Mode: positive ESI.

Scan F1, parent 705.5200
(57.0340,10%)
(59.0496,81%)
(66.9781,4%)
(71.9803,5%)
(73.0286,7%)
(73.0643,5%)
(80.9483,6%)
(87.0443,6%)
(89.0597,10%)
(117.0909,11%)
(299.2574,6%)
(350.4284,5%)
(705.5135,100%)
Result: Candidate ion formulas, none certain: C42H74O6P+, score 0.36; C44H69N2O5+, score 0.10. Small ions: 117.0909 C6H13O2+, 89.0597 C4H9O2+, 87.0443 C4H7O2+, 73.0286 C3H5O2+, 59.0496 C3H7O+, 57.0340 C3H5O+. It comes off at 9.0 min.

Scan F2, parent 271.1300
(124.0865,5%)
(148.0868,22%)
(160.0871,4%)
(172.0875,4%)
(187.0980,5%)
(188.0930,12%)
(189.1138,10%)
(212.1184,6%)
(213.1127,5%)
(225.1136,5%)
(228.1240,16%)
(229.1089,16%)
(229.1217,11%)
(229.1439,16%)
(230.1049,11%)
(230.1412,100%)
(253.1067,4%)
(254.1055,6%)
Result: Precursor loses HNCO to 228.1240. Small ions: 148.0868 C8H10N3+, 124.0865 C6H10N3+. It comes off at 11.7 min.

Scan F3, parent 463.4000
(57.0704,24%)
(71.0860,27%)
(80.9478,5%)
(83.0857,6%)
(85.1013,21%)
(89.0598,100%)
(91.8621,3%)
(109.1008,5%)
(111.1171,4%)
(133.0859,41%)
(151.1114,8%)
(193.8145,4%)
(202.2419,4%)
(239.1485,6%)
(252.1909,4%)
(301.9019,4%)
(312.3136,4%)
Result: Fragments: 151.1114 C10H15O+, 85.1013 C6H13+, 71.0860 C5H11+, 57.0704 C4H9+. Tentatively 2-[2-[2-[2-(2-hexadecoxyethoxy)ethoxy]ethoxy]ethoxy]ethanol, CCCCCCCCCCCCCCCCOCCOCCOCCOCCOCCO or a related isomer (C26H54O6, [M+H]+). Class: Organooxygen compounds. It comes off at 8.8 min.
Ranked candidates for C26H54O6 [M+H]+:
  2-[2-[2-[2-(2-hexadecoxyethoxy)ethoxy]ethoxy]ethoxy]ethanol, CCCCCCCCCCCCCCCCOCCOCCOCCOCCOCCO, p=0.38
  other, p=0.62

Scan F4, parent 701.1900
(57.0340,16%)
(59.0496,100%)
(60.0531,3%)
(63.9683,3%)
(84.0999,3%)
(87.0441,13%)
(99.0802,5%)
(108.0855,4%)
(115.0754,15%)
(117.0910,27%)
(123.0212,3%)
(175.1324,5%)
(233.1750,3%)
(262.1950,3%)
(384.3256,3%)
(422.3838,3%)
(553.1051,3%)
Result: Candidate ion formulas, none certain: C28H38NaO19+, score 0.74; C30H37O19+, score 0.21. Top candidate: [M+Na]+ of C28H38O19. Small ions: 117.0910 C6H13O2+, 115.0754 C6H11O2+, 87.0441 C4H7O2+, 59.0496 C3H7O+, 57.0340 C3H5O+. It comes off at 9.7 min.

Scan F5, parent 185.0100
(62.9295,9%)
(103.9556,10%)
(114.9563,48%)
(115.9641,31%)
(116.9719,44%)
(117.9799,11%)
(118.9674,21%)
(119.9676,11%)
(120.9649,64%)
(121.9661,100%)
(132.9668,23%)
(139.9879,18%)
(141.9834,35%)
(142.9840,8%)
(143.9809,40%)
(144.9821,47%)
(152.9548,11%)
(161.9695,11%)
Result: Reads as inorganic or metal-containing ion. It comes off at 11.6 min.

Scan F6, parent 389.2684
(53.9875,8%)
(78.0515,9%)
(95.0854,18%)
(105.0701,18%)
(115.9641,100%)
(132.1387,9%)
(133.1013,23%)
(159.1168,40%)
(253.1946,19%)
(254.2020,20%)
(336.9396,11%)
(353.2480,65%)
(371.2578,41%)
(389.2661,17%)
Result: Fragments: 371.2578 C24H35O3+, 353.2480 C24H33O2+, 253.1946 C19H25+, 159.1168 C12H15+, 133.1013 C10H13+, 105.0701 C8H9+. C24H37O4+; most likely C24H36O4 as [M+H]+. No structure assigned. Class: Steroids and steroid derivatives. It comes off at 10.2 min.
Ranked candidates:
  3,12-Diketocholanic acid, CC(CCC(=O)O)C1CCC2C3CCC4CC(=O)CCC4(C)C3CC(=O)C12C as [M+H]+, p=0.22
  3beta,7alpha,12alpha-Trihydroxychol-5-en-24-oic Acid, CC(CCC(=O)O)C1CCC2C3C(O)C=C4CC(O)CCC4(C)C3CC(O)C12C as [M+H-H2O]+, p=0.03
  3,6-Diketocholanic acid, CC(CCC(=O)O)C1CCC2C3CC(=O)C4CC(=O)CCC4(C)C3CCC12C as [M+H]+, p=0.03
  other, p=0.72

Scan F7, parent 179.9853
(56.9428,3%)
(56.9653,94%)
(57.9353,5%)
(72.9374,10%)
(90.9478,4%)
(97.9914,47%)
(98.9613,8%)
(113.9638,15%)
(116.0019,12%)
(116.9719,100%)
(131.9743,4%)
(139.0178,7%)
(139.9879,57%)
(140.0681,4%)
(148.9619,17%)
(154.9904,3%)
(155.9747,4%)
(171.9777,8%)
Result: Reads as inorganic or metal-containing ion. It comes off at 7.9 min.

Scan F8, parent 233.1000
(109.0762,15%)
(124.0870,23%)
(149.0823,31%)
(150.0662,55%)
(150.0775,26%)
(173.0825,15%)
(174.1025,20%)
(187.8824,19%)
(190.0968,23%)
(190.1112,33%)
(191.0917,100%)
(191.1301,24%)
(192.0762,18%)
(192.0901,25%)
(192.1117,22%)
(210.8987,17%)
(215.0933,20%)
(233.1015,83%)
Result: Tentative composition C9H14N4NaO2+. This ion alone may not settle the call. It comes off at 11.7 min.

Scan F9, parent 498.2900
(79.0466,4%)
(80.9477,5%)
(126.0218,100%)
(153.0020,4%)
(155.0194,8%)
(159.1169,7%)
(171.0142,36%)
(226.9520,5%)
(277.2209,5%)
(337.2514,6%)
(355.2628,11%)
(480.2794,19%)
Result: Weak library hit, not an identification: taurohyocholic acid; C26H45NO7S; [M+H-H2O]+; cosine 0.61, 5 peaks. Precursor loses H2O to 480.2794. Small ions: 159.1169 C12H15+. It comes off at 9.1 min.

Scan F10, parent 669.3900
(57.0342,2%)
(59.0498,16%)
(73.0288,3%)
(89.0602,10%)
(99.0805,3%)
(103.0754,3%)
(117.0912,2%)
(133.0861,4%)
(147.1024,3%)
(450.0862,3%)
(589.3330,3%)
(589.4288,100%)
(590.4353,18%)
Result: Small ions: 89.0602 C4H9O2+, 59.0498 C3H7O+. It comes off at 7.6 min.

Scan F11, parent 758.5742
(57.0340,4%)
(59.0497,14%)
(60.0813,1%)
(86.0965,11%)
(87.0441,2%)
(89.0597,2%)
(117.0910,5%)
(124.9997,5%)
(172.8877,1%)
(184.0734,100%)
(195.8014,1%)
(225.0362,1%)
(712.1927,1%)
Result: Candidate ion formulas, none certain: C40H81NNaO10+, score 0.24. Small ions: 86.0965 C5H12N+, 59.0497 C3H7O+. It comes off at 9.0 min.

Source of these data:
Source: Mus musculus
Mass spectrometer: Q Exactive
Study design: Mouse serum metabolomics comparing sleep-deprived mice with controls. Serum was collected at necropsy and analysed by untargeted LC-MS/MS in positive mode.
Sample metadata: treatment: sleep deprivation; method: C18 reverse phase, positive mode, Q Exactive; material: serum; extract: methanol-water (4:1); strain: C57BL/6N
Data set: ONR Primary - plasma
Tags: sleep, GNPS, plasma, metabolomics
